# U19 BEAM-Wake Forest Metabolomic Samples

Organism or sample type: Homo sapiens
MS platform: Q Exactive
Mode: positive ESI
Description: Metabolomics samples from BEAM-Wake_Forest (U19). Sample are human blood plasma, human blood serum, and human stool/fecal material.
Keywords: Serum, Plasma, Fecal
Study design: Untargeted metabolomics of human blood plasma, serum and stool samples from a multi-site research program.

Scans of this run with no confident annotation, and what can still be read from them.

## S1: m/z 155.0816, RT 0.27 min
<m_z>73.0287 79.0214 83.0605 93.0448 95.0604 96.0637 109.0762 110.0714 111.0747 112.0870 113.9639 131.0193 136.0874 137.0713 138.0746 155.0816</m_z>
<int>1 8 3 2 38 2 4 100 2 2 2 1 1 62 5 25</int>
<ion>"" "" "" "" "C5H7N2+ loss of C2H4O2" "" "C6H9N2+ loss of CH2O2" "" "" "" "" "" "" "C7H9N2O+ loss of H2O" "" "precursor"</ion>
Likely formula C7H10N2O2 ([M+H]+, ion C7H11N2O2+). (p = 0.98).
Chance of each structure for C7H10N2O2 [M+H]+: 3-(1-methylimidazol-4-yl)propanoic acid, Cn1cnc(CCC(=O)O)c1 (0.13); something else (0.87)

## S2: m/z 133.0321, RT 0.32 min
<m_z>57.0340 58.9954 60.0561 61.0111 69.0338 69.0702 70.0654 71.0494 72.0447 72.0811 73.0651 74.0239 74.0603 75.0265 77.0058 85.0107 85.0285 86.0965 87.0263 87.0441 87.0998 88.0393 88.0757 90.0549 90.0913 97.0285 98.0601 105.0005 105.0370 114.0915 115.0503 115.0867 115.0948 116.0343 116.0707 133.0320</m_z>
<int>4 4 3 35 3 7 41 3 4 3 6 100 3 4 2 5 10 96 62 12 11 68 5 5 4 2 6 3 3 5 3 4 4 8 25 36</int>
Losses from the precursor: CH2O2 to 87.0263, CH4S to 85.0285. Low-mass fragments fit 87.0441 C4H7O2+, 85.0285 C4H5O2+, 73.0651 C4H9O+, 69.0702 C5H9+. No confident formula. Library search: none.

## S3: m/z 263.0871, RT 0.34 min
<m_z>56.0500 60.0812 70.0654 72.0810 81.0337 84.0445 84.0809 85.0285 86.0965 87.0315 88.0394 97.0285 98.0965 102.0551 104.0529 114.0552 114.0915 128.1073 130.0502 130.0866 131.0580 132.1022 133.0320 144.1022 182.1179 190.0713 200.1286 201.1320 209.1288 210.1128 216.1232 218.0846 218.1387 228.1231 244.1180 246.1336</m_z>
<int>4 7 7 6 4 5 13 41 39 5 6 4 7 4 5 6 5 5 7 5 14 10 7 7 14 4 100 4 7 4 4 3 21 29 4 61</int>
Low-mass fragments fit 132.1022 C6H14NO2+, 130.0502 C5H8NO3+, 114.0552 C5H8NO2+, 88.0394 C3H6NO2+, 85.0285 C4H5O2+, 84.0445 C4H6NO+, 72.0810 C4H10N+, 70.0654 C4H8N+, 60.0812 C3H10N+. Commonly read as 85.0285 (the acylcarnitine marker), though other structures fit. No confident formula. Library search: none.
